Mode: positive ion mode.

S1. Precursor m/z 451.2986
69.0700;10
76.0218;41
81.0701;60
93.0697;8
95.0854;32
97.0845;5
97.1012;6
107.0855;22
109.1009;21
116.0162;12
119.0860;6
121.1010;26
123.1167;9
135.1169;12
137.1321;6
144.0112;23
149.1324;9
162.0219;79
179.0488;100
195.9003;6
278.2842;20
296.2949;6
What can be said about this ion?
Ion C25H43N2O3S+, likely [M+H]+ of C25H42N2O3S; structure open. (p = 0.77). Elutes at 367 s.
Possible structures for C25H42N2O3S [M+H]+ (probability): S-[(2E,6E,10E)-geranylgeranyl]-cysteinylglycine, CC(C)=CCCC(C)=CCCC(C)=CCCC(C)=CCSCC(N)C(=O)NCC(=O)O 0.47 | other 0.53
Peaks: m/z 69.0700 C5H9+ | m/z 76.0218 C2H6NS+ | m/z 81.0701 C6H9+ | m/z 93.0697 C7H9+ | m/z 95.0854 C7H11+ | m/z 97.1012 C7H13+ | m/z 107.0855 C8H11+ | m/z 109.1009 C8H13+ | m/z 116.0162 C4H6NOS+ | m/z 119.0860 C9H11+ | m/z 121.1010 C9H13+ | m/z 123.1167 C9H15+ | m/z 135.1169 C10H15+ | m/z 137.1321 C10H17+ | m/z 144.0112 C5H6NO2S+ | m/z 149.1324 C11H17+ | m/z 162.0219 C5H8NO3S+ | m/z 278.2842 C19H36N+ | m/z 296.2949 C19H38NO+

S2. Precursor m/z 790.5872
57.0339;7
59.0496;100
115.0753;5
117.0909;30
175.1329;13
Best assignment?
Likely CC(O)COC(C)COC(C)COC(C)COC(C)COC(C)COC(C)COC(C)COC(C)COC(C)COC(C)COC(C)COC(C)CO (C39H80O14, [M+NH4]+). Likely class: Organooxygen compounds. (p = 0.77). Elutes at 367 s.
Possible structures for C39H80O14 [M+NH4]+ (probability): CC(O)COC(C)COC(C)COC(C)COC(C)COC(C)COC(C)COC(C)COC(C)COC(C)COC(C)COC(C)COC(C)CO 0.77 | other 0.23
Peaks: m/z 57.0339 C3H5O+ | m/z 59.0496 C3H7O+ | m/z 115.0753 C6H11O2+ | m/z 117.0909 C6H13O2+ | m/z 175.1329 C9H19O3+

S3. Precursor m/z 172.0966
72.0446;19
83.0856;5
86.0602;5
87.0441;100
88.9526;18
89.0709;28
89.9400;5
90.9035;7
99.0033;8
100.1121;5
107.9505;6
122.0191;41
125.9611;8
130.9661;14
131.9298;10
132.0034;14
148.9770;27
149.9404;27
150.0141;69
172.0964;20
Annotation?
Ion formula probably C8H14NO3+. Much of the strong signal is not assigned to this ion. Elutes at 370 s.

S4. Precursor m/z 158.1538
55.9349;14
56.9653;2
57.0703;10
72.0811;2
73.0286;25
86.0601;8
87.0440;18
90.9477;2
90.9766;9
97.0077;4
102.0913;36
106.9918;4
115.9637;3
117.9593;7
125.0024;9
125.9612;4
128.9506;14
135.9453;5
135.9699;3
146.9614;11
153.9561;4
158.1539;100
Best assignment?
Ion C9H20NO+, likely [M+H]+ of C9H19NO; structure open. Elutes at 383 s.

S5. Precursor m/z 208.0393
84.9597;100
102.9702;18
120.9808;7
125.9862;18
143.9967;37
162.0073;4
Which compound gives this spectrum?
Likely calcium adduct ion: CaC7H10N3O2+. (p = 0.80). Elutes at 370 s.

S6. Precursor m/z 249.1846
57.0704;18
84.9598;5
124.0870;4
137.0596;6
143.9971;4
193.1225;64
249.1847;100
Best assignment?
Likely 3',5'-Bis(tert-butyl)-4'-hydroxyacetophenone, CC(=O)c1cc(C(C)(C)C)c(O)c(C(C)(C)C)c1 (C16H24O2, [M+H]+). (p = 0.75). Elutes at 377 s.
Possible structures for C16H24O2 [M+H]+ (probability): 3',5'-Bis(tert-butyl)-4'-hydroxyacetophenone, CC(=O)c1cc(C(C)(C)C)c(O)c(C(C)(C)C)c1 0.75 | 1-(3,5-ditert-butyl-2-hydroxyphenyl)ethanone, CC(=O)c1cc(C(C)(C)C)cc(C(C)(C)C)c1O 0.03 | 7-tert-butyl-2,2,8-trimethyl-3,4-dihydrochromen-6-ol, Cc1c2c(cc(O)c1C(C)(C)C)CCC(C)(C)O2 0.03 | other 0.19
Peaks: m/z 57.0704 C4H9+ from *C(C)(C)C | m/z 137.0596 C8H9O2+ | m/z 193.1225 C12H17O2+ from *c1cc(C(C)=O)cc(C(C)(C)C)c1O | m/z 249.1847 C16H25O2+ precursor

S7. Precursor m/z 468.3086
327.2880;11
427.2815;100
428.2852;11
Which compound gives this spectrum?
Tentative formulas, best first: C22H47NO7P+ 0.30. Elutes at 382 s.

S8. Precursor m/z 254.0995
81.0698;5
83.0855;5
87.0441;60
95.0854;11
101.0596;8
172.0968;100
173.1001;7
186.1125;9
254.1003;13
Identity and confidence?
[M+Na]+ of C10H17NO5; best candidate, uncertain: 2-[acetyl(2-acetyloxyethyl)amino]ethyl acetate, CC(=O)OCCN(CCOC(C)=O)C(C)=O. Likely class: Carboxylic acids and derivatives. (p = 0.63). Elutes at 373 s.
Possible structures for C10H17NO5 [M+Na]+ (probability): 2-[acetyl(2-acetyloxyethyl)amino]ethyl acetate, CC(=O)OCCN(CCOC(C)=O)C(C)=O 0.63 | other 0.37
Peaks: m/z 81.0698 C6H9+ | m/z 83.0855 C6H11+ | m/z 87.0441 C4H7O2+ | m/z 95.0854 C7H11+ | m/z 101.0596 C5H9O2+ | m/z 172.0968 C8H14NO3+ | m/z 186.1125 C9H16NO3+ | m/z 254.1003 C10H17NNaO5+ precursor

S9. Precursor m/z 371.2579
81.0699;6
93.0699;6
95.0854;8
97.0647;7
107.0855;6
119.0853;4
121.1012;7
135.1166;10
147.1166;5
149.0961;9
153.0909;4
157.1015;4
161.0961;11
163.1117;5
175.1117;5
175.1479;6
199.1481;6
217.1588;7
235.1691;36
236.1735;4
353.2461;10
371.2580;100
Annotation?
Likely 3-oxochola-4,6-dien-24-oate, CC(CCC(=O)O)C1CCC2C3C=CC4=CC(=O)CCC4(C)C3CCC12C (C24H34O3, [M+H]+). Likely class: Steroids and steroid derivatives. (p = 0.86). Elutes at 376 s.
Possible structures for C24H34O3 [M+H]+ (probability): 3-oxochola-4,6-dien-24-oate, CC(CCC(=O)O)C1CCC2C3C=CC4=CC(=O)CCC4(C)C3CCC12C 0.86 | C=CCC1CC2=CC(=O)CCC2(C)C2CCC3(C)C(CC(=O)O)CCC3C12 0.03 | other 0.11
Peaks: m/z 81.0699 C6H9+ | m/z 93.0699 C7H9+ | m/z 95.0854 C7H11+ | m/z 97.0647 C6H9O+ | m/z 107.0855 C8H11+ | m/z 119.0853 C9H11+ | m/z 121.1012 C9H13+ | m/z 135.1166 C10H15+ | m/z 147.1166 C11H15+ | m/z 149.0961 C10H13O+ | m/z 153.0909 C9H13O2+ | m/z 157.1015 C12H13+ | m/z 161.0961 C11H13O+ | m/z 163.1117 C11H15O+ | m/z 175.1117 C12H15O+ | m/z 175.1479 C13H19+ | m/z 199.1481 C15H19+ | m/z 217.1588 C15H21O+ | m/z 235.1691 C15H23O2+ | m/z 353.2461 C24H33O2+ | m/z 371.2580 C24H35O3+ precursor

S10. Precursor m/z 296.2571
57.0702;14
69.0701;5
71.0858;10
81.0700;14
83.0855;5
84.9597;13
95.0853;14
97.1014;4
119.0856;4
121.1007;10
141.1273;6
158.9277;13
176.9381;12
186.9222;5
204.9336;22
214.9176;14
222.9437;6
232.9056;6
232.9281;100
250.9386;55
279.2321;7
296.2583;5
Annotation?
Fragments with one fitting formula: 141.1273 C9H17O+, 121.1007 C9H13+, 95.0853 C7H11+, 83.0855 C6H11+, 81.0700 C6H9+, 71.0858 C5H11+, 57.0702 C4H9+. Elutes at 377 s.

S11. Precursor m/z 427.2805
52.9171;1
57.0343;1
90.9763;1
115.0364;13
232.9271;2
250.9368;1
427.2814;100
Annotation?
Ion formula probably C25H40NaO4+. A better scan would help confirm this. (p = 0.70). Elutes at 377 s.
Peaks: m/z 57.0343 C3H5O+ | m/z 115.0364 C3H8NaO3+ | m/z 427.2814 C25H40NaO4+ precursor

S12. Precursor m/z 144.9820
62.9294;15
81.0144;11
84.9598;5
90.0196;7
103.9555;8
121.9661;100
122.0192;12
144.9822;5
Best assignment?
Reads as inorganic or metal-containing ion. A better scan would help confirm this. (p = 0.78). Elutes at 369 s.

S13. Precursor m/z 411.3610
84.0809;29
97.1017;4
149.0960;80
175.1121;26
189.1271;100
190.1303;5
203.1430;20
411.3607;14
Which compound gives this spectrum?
Fragments with one fitting formula: 149.0960 C10H13O+, 84.0809 C5H10N+. Often a marker: 84.0809 (lysine or pipecolate immonium); isomers are possible. Elutes at 375 s.

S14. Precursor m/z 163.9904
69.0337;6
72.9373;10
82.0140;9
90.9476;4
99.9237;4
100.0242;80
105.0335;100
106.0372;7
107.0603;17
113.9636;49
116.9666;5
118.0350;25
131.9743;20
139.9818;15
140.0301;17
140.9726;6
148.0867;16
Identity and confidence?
Likely iron adduct ion: FeC5H6N3+. (p = 0.88). Elutes at 388 s.

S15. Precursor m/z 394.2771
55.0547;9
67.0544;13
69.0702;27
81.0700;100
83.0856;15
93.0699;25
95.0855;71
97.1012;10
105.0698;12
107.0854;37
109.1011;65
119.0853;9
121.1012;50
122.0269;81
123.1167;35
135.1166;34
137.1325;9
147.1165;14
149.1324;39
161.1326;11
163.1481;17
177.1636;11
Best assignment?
[M+H]+ of C23H39NO2S; best candidate, uncertain: S-geranylgeranyl-cysteine, CC(C)=CCCC(C)=CCCC(C)=CCCC(C)=CCSCC(N)C(=O)O. (p = 0.59). Elutes at 379 s.
Possible structures for C23H39NO2S [M+H]+ (probability): S-geranylgeranyl-cysteine, CC(C)=CCCC(C)=CCCC(C)=CCCC(C)=CCSCC(N)C(=O)O 0.59 | CC(C)=CCCC(C)=CCC(C=C(C)CCC=C(C)C)SCC(N)C(=O)O 0.06 | CC(C)=CCCC(C)=CCCC(C)=CCCC(C)=CCNC(CS)C(=O)O 0.05 | CC(C)=CCCC(C)=CCCC(C)=CCCC(C)=CCOC(=O)C(N)CS 0.03 | other 0.27
Peaks: m/z 55.0547 C4H7+ | m/z 67.0544 C5H7+ | m/z 69.0702 C5H9+ | m/z 81.0700 C6H9+ | m/z 83.0856 C6H11+ | m/z 93.0699 C7H9+ | m/z 95.0855 C7H11+ | m/z 97.1012 C7H13+ | m/z 105.0698 C8H9+ | m/z 107.0854 C8H11+ | m/z 109.1011 C8H13+ | m/z 119.0853 C9H11+ | m/z 121.1012 C9H13+ | m/z 122.0269 C3H8NO2S+ | m/z 123.1167 C9H15+ | m/z 135.1166 C10H15+ | m/z 137.1325 C10H17+ | m/z 147.1165 C11H15+ | m/z 149.1324 C11H17+ | m/z 161.1326 C12H17+ | m/z 163.1481 C12H19+ | m/z 177.1636 C13H21+

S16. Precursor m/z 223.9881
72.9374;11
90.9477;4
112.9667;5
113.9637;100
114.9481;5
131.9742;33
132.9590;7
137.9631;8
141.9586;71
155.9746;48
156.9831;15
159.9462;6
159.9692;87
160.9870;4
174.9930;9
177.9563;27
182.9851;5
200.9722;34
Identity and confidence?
Reads as inorganic or metal-containing ion. (p = 0.80). Elutes at 372 s.

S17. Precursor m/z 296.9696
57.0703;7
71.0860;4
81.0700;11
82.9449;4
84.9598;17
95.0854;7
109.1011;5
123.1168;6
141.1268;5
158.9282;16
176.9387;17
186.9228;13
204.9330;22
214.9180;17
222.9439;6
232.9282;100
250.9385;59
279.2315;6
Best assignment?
Reads as inorganic or metal-containing ion. (p = 0.80). Elutes at 375 s.

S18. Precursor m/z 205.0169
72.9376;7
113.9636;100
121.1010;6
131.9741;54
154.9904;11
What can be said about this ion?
Reads as inorganic or metal-containing ion. (p = 0.80). Elutes at 383 s.

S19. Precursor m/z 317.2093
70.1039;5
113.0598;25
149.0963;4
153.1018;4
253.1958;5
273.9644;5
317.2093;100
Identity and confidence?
Ion formula probably C20H29O3+. A better scan would help confirm this. (p = 0.70). Elutes at 386 s.
Possible structures for C20H28O3 [M+H]+ (probability): CC12CCC(=O)C(O)=C1CCC1C2CCC2(C)C(O)CC3CC312 0.11 | CC12CCC(=O)C(O)=C1CCC1C2CCC2(C)C(O)CC=CC12 0.06 | CC12CCC(=O)C(O)=C1CCC1C2CCC2(C)C(=O)CCC12C 0.04 | other 0.79
Peaks: m/z 113.0598 C6H9O2+ | m/z 149.0963 C10H13O+ | m/z 253.1958 C19H25+ | m/z 317.2093 C20H29O3+ precursor

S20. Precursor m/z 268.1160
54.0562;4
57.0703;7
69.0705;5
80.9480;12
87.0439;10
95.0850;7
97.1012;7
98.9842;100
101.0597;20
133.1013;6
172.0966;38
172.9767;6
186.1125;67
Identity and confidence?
Fragments with one fitting formula: 172.0966 C8H14NO3+, 101.0597 C5H9O2+, 97.1012 C7H13+, 95.0850 C7H11+, 87.0439 C4H7O2+, 57.0703 C4H9+. Elutes at 366 s.

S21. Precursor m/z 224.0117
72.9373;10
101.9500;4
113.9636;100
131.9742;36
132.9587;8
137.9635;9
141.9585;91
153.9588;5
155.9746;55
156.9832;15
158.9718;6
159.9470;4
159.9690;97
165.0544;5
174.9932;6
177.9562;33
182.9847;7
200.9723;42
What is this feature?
Reads as inorganic or metal-containing ion. (p = 0.80). Elutes at 387 s.

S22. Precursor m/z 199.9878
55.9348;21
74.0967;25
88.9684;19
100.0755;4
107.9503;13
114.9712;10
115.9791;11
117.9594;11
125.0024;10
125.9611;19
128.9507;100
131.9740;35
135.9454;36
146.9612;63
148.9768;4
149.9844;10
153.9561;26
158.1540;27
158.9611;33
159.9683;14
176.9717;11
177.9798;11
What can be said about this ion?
Reads as inorganic or metal-containing ion. (p = 0.80). Elutes at 385 s.

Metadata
Organism: Mus musculus
Acquired on: Q Exactive
Study design: Fecal metabolomics of mice on different diets (high-fat, low-fat, normal chow) comparing wild type with Fpr1 knockout mice, plus ob/ob mice. The study asks how Fpr1 loss and diet shape the gut metabolome in type 2 diabetes models.
Preparation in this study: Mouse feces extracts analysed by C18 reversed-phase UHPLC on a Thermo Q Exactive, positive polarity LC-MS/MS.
Genotype: Fpr1 knockout
Material: feces
Medium: high-fat diet
Study: SEED - Fpr1
